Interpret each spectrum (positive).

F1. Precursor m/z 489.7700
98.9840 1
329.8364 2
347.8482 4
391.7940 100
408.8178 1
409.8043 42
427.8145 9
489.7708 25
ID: Likely inorganic or metal-containing ion. RT 113 s.

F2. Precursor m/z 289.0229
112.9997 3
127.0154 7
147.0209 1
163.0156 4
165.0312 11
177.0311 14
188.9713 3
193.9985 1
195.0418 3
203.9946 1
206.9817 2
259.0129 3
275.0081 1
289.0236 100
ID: Likely COP1(=O)OCC2(CO1)COP(=O)(OC)OC2 (C7H14O8P2, [M+H]+). RT 145 s.
Structure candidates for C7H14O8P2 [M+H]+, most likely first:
0.78 COP1(=O)OCC2(CO1)COP(=O)(OC)OC2
0.22 none of these
Peak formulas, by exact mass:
112.9997 = CH6O4P+ (C6H9O4P lost)
127.0154 = C2H8O4P+ (C5H7O4P lost)
147.0209 = C5H8O3P+ (C2H7O5P lost)
163.0156 = C5H8O4P+ (C2H7O4P lost)
165.0312 = C5H10O4P+ (C2H5O4P lost)
177.0311 = C6H10O4P+ (CH5O4P lost)
188.9713 = C2H7O6P2+ (C5H8O2 lost)
195.0418 = C6H12O5P+ (CH3O3P lost)
206.9817 = C2H9O7P2+ (C5H6O lost)
259.0129 = C6H13O7P2+ (CH2O lost)
275.0081 = C6H13O8P2+ (CH2 lost)
289.0236 = precursor

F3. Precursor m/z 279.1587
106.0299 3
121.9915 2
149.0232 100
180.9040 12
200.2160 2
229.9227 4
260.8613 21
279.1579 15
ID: Ion C16H23O4+, likely [M+H]+ of C16H22O4; structure open. Likely class: Benzene and substituted derivatives. RT 121 s.
Structure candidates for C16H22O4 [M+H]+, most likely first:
0.30 Dibutyl phthalate, CCCCOC(=O)c1ccccc1C(=O)OCCCC
0.11 MEHP, CCCCC(CC)COC(=O)c1ccccc1C(=O)O
0.10 Diisobutyl phthalate, CC(C)COC(=O)c1ccccc1C(=O)OCC(C)C
0.06 Octyl hydrogen phthalate, CCCCCCCCOC(=O)c1ccccc1C(=O)O
0.43 none of these
Peak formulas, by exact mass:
149.0232 = C8H5O3+ (C8H18O lost)
279.1579 = precursor

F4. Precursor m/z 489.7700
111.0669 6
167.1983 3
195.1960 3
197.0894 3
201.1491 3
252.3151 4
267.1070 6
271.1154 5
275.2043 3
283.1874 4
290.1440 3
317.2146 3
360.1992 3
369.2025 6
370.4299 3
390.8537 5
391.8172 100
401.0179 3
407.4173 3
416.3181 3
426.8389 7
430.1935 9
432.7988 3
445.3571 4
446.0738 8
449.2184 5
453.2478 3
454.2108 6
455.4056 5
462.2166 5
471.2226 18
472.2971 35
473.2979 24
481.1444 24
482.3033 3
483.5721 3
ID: Likely inorganic or metal-containing ion. This scan alone may not settle the call. RT 125 s.

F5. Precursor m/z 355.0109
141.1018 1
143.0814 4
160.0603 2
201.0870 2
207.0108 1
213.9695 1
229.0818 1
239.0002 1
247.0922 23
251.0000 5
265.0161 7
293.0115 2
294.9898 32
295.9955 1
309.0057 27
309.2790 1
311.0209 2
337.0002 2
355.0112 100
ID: Losses from the precursor: CH2O2 to 309.0057, C2H4O2 to 294.9898. Fragments with one fitting formula: 143.0814 C6H11N2O2+. RT 129 s.

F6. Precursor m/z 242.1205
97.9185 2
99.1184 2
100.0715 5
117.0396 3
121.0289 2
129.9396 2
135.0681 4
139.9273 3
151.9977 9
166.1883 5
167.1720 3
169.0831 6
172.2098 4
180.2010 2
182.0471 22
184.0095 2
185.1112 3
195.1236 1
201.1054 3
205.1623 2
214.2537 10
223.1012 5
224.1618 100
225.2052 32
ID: Tentative composition C12H20NO2S+. This scan alone may not settle the call. Much of the strong signal is not assigned to this ion. RT 118 s.

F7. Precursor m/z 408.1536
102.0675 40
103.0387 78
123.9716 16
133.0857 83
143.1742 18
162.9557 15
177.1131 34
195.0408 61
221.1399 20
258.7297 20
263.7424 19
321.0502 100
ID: Fragments with one fitting formula: 133.0857 C6H13O3+, 103.0387 C4H7O3+. Possible markers: 133.0857 (polyethylene glycol unit). RT 142 s.

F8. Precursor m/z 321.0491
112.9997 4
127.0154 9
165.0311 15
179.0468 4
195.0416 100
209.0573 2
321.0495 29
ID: Tentative formulas, best first: C8H19O9P2+ 0.73; C14H15ClNaO5+ 0.16. If right, neutral C8H18O9P2, [M+H]+. If C8H19O9P2+: main product ions: 195.0416 C6H12O5P+, 165.0311 C5H10O4P+, 127.0154 C2H8O4P+. RT 139 s.

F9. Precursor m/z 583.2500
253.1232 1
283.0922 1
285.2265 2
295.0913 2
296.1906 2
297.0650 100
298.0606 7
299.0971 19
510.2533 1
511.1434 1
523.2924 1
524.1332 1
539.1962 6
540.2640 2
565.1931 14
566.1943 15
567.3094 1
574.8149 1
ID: Tentative composition C30H40NaO10+. This scan alone may not settle the call. RT 148 s.

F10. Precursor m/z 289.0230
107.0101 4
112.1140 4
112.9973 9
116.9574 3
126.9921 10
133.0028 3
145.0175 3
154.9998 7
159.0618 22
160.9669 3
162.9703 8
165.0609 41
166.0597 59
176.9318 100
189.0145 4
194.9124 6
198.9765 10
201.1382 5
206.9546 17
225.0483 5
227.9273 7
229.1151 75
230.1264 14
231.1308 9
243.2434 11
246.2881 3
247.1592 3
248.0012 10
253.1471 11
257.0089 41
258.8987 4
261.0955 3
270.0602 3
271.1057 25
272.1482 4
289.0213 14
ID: The ion is C7H15O8P2+. This scan alone may not settle the call. Much of the strong signal is not assigned to this ion. RT 154 s.

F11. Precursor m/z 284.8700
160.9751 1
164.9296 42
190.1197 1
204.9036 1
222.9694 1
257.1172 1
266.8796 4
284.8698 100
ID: Likely inorganic or metal-containing ion. RT 114 s.

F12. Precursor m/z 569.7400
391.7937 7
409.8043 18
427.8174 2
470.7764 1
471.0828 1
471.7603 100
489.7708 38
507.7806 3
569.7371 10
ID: Likely inorganic or metal-containing ion. RT 119 s.

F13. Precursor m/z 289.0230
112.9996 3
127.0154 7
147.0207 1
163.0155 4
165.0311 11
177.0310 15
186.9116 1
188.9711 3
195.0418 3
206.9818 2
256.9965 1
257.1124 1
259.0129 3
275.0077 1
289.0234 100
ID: Likely COP1(=O)OCC2(CO1)COP(=O)(OC)OC2 (C7H14O8P2, [M+H]+). RT 153 s.
Structure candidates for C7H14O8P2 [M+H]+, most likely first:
0.78 COP1(=O)OCC2(CO1)COP(=O)(OC)OC2
0.22 none of these
Peak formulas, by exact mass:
112.9996 = CH6O4P+ (C6H9O4P lost)
127.0154 = C2H8O4P+ (C5H7O4P lost)
147.0207 = C5H8O3P+ (C2H7O5P lost)
163.0155 = C5H8O4P+ (C2H7O4P lost)
165.0311 = C5H10O4P+ (C2H5O4P lost)
177.0310 = C6H10O4P+ (CH5O4P lost)
188.9711 = C2H7O6P2+ (C5H8O2 lost)
195.0418 = C6H12O5P+ (CH3O3P lost)
206.9818 = C2H9O7P2+ (C5H6O lost)
256.9965 = C6H11O7P2+ (CH4O lost)
259.0129 = C6H13O7P2+ (CH2O lost)
275.0077 = C6H13O8P2+ (CH2 lost)
289.0234 = precursor

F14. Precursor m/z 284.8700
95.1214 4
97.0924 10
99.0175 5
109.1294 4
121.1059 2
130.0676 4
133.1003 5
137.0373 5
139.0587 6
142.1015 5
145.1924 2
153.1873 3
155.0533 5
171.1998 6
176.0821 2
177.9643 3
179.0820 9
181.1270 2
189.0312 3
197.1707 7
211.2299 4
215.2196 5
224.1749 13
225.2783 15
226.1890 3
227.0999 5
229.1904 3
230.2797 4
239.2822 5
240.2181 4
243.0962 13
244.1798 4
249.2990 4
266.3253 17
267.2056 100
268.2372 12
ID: Likely inorganic or metal-containing ion. This scan alone may not settle the call. RT 115 s.

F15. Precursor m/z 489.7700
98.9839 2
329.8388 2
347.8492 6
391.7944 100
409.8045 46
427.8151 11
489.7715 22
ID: Likely inorganic or metal-containing ion. RT 124 s.

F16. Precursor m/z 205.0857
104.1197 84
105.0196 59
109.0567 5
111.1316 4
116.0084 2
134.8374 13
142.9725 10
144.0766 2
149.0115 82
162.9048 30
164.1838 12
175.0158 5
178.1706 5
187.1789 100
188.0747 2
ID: Tentative composition C12H13O3+. This scan alone may not settle the call. Much of the strong signal is not assigned to this ion. RT 127 s.

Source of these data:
Source: Homo sapiens
Instrument: LTQ Velos ETD
Preparation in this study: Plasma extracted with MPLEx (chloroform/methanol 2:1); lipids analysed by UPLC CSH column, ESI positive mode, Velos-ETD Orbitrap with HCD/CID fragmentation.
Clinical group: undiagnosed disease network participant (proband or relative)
Method: LC-MS/MS lipidomics, positive mode
Material: blood plasma
Title: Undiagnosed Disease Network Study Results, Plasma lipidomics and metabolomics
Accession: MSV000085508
